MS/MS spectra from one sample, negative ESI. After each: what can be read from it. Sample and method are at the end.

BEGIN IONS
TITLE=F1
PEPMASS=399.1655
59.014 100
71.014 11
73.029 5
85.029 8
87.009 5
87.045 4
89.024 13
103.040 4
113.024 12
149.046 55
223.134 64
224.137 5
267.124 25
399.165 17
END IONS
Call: Losses from the precursor: C5H8O4 to 267.124, C6H8O6 to 223.134. Assigned ions: 267.124 C14H19O5-, 223.134 C13H19O3-, 149.046 C5H9O5-, 113.024 C5H5O3-, 89.024 C3H5O3-, 59.014 C2H3O2-. Likely formula C19H28O9 ([M-H]-, ion C19H27O9-). Collision energy 27.5.

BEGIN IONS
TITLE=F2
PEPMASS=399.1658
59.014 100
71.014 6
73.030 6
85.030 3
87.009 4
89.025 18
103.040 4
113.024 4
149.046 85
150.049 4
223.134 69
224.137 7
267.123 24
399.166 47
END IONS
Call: Losses from the precursor: C5H8O4 to 267.123, C6H8O6 to 223.134. Likely formula C19H28O9 ([M-H]-, ion C19H27O9-). Collision energy 27.5.

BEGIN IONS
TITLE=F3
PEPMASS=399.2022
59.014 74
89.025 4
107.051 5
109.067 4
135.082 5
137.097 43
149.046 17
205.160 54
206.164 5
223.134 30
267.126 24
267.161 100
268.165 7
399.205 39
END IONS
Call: Losses from the precursor: C5H8O4 to 267.161. Assigned ions: 267.161 C15H23O4-, 205.160 C14H21O-, 137.097 C9H13O-, 59.014 C2H3O2-. Likely formula C20H32O8 ([M-H]-, ion C20H31O8-). Collision energy 27.5.

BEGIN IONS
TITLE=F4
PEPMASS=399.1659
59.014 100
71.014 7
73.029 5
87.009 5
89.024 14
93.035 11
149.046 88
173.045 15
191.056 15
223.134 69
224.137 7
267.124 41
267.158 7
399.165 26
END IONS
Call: Losses from the precursor: C5H8O4 to 267.124, C6H8O6 to 223.134. Fragments: 149.046 C5H9O5-, 59.014 C2H3O2-. Likely formula C19H28O9 ([M-H]-, ion C19H27O9-). Collision energy 27.5.

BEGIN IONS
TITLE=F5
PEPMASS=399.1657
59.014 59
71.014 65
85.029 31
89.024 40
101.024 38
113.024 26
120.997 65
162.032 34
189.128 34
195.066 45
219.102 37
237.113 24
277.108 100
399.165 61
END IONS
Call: Losses from the precursor: C6H10O5 to 237.113, C6H12O6 to 219.102. Best ion formula, uncertain: C19H27O9-. Collision energy 27.5.

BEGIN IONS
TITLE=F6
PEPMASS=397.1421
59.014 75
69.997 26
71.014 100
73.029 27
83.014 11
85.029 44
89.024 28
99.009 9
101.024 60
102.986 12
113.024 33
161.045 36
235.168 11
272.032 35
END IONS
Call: By mass alone: 113.024 C5H5O3-, 101.024 C4H5O3-, 85.029 C4H5O2-, 71.014 C3H3O2-, 59.014 C2H3O2-. Candidate ion formulas, none certain: C19H26O7P- (73% of fragment height). The first would be C19H27O7P as [M-H]-. Collision energy 27.5.

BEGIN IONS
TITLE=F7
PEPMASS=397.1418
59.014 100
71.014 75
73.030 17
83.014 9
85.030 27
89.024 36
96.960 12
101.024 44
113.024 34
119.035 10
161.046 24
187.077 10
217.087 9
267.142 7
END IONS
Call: By mass alone: 113.024 C5H5O3-, 101.024 C4H5O3-, 89.024 C3H5O3-, 71.014 C3H3O2-, 59.014 C2H3O2-. Collision energy 27.5.

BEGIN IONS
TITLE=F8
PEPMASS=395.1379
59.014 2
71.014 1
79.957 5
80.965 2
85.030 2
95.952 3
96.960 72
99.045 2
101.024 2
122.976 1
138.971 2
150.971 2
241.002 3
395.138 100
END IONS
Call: Likely formula C16H28O9S ([M-H]-, ion C16H27O9S-). Collision energy 27.5.

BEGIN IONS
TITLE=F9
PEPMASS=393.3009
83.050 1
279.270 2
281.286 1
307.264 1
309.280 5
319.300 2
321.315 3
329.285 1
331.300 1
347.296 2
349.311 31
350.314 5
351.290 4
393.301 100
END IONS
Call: Losses from the precursor: CO2 to 349.311. Fragments: 347.296 C23H39O2-, 309.280 C20H37O2-. The ion is C24H41O4-. Collision energy 27.5.

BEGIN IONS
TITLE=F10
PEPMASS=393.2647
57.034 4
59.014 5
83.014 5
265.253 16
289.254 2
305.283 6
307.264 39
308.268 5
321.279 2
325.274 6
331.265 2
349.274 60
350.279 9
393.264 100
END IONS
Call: Losses from the precursor: C3H2O3 to 307.264. Likely formula C23H38O5 ([M-H]-, ion C23H37O5-). Collision energy 27.5.

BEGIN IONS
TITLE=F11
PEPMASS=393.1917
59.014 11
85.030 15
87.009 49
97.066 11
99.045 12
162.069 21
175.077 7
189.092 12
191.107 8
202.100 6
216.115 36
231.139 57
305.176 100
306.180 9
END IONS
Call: Losses from the precursor: C6H10O5 to 231.139. Best ion formula, uncertain: C21H29O7-. Collision energy 27.5.

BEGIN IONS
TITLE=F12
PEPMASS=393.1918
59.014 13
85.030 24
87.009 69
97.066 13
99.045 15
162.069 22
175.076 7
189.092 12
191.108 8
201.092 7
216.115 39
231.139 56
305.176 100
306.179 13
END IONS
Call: Losses from the precursor: C6H10O5 to 231.139. Fragment formulas: 231.139 C15H19O2-, 99.045 C5H7O2-, 87.009 C3H3O3-, 85.030 C4H5O2-. Best ion formula, uncertain: C21H29O7-. Collision energy 27.5.

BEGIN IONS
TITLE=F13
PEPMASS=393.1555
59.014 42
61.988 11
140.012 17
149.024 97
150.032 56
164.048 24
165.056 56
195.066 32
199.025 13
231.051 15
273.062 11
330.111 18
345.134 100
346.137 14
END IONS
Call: The ion is C20H25O8-. Collision energy 27.5.

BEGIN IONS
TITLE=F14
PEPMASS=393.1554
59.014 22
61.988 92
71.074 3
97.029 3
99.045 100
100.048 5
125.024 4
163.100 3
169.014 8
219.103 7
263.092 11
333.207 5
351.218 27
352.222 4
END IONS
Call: Best ion formula, uncertain: C20H25O8-. Collision energy 27.5.

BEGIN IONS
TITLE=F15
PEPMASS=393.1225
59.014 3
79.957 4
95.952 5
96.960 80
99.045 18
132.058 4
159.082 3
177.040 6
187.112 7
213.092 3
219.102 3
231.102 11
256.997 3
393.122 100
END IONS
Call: Peaks explained: 187.112 C13H15O-, 177.040 C6H9O6-, 99.045 C5H7O2-, 96.960 HO4S-. Best ion formula, uncertain: C16H25O9S-. Collision energy 27.5.

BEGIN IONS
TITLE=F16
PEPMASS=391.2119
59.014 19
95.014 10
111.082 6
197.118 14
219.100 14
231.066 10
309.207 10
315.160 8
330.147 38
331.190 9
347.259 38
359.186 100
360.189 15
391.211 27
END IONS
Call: Losses from the precursor: CH4O to 359.186. By mass alone: 111.082 C7H11O-, 95.014 C5H3O2-, 59.014 C2H3O2-. Collision energy 27.5.

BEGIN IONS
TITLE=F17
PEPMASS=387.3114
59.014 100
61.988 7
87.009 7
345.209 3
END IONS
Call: Best ion formula, uncertain: C22H43O5-. Collision energy 27.5.

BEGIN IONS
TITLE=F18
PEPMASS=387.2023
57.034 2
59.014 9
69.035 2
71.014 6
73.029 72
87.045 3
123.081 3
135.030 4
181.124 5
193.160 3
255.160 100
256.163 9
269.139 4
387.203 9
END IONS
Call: Losses from the precursor: C5H8O4 to 255.160. Likely formula C19H32O8 ([M-H]-, ion C19H31O8-). Collision energy 27.5.

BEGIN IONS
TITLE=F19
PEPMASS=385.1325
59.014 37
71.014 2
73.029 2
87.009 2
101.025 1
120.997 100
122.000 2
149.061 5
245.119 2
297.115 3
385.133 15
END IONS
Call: By mass alone: 59.014 C2H3O2-. Candidate ion formulas, none certain: C20H22N2O4P- (89% of fragment height); C18H25O7S- (89% of fragment height). The first would be C20H23N2O4P as [M-H]-. Collision energy 27.5.

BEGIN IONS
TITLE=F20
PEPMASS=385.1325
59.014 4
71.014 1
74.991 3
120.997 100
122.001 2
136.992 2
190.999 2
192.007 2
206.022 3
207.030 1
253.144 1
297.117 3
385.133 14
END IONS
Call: Candidate ion formulas, none certain: C18H25O7S- (86% of fragment height). Collision energy 27.5.

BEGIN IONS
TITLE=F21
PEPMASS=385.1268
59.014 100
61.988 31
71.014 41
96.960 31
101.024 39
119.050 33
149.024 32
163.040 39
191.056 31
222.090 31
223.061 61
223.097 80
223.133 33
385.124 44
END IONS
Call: By mass alone: 101.024 C4H5O3-, 71.014 C3H3O2-, 59.014 C2H3O2-. Collision energy 27.5.

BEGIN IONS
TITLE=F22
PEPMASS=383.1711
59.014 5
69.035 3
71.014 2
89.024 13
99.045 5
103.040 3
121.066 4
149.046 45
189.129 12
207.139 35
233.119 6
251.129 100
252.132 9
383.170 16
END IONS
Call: Losses from the precursor: C5H8O4 to 251.129, C6H8O6 to 207.139. Likely formula C19H28O8 ([M-H]-, ion C19H27O8-). Collision energy 27.5.

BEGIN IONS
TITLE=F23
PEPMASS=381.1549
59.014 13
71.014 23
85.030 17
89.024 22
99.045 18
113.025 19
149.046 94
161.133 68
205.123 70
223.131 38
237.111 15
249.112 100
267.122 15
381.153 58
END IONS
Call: Losses from the precursor: C6H8O6 to 205.123. By mass alone: 113.025 C5H5O3-, 99.045 C5H7O2-, 89.024 C3H5O3-, 85.030 C4H5O2-, 71.014 C3H3O2-. Collision energy 27.5.

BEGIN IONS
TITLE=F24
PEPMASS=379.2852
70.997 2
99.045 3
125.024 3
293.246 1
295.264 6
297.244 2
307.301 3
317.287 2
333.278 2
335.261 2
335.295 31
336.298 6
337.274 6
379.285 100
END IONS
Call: Losses from the precursor: CO2 to 335.295. Fragments: 295.264 C19H35O2-, 125.024 C6H5O3-. The ion is C23H39O4-. Collision energy 27.5.

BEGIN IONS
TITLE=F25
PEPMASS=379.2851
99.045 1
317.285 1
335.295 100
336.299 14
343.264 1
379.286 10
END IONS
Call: Losses from the precursor: CO2 to 335.295. The ion is C23H39O4-. Collision energy 27.5.

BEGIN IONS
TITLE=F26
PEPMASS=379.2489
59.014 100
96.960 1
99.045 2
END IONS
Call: Likely formula C22H36O5 ([M-H]-, ion C22H35O5-). Collision energy 27.5.

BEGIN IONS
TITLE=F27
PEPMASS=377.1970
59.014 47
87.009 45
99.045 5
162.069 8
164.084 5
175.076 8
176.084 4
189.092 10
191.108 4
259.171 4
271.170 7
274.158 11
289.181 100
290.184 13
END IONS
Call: The ion is C21H29O6-. Collision energy 27.5.

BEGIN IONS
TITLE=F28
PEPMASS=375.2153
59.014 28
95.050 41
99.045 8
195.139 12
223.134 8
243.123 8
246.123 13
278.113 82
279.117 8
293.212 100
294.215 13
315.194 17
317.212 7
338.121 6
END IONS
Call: Losses from the precursor: C2H4O2 to 315.194. By mass alone: 99.045 C5H7O2-, 95.050 C6H7O-, 59.014 C2H3O2-. Collision energy 27.5.

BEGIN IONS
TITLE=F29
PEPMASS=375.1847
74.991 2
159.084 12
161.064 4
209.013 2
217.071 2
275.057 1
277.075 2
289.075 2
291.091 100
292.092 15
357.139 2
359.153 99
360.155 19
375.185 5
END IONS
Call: Candidate ion formulas, none certain: C20H28N2O3P- (53% of fragment height); C21H28ClN2O2- (53% of fragment height). The first would be C20H29N2O3P as [M-H]-. Collision energy 27.5.

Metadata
Organism listed for the study: Helianthus annuus
Mass spectrometer: Q Exactive
Project: Reference metabolome of Helianthus annuus, several tissues, redundant spectra removed
